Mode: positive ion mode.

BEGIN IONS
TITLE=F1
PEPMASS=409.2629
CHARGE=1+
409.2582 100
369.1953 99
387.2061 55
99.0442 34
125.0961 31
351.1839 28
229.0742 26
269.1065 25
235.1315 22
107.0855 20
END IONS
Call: Best ion formula, uncertain: C19H38NO8+. What was isolated is the M+1 isotope of that ion. Confidence 0.56. Eluted at 225 s.

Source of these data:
Species: Homo sapiens
Mass spectrometer: Q Exactive
Study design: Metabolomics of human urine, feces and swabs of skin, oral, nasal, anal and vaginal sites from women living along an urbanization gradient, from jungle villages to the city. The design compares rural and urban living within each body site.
Sample metadata: material: anal region; method: C18 positive ESI, Q Exactive; extract: ethanol-water (9:1); clinical group: healthy
Dataset: Amerindians UrbanizationGradient
Keywords: feces, urine, skin, urban
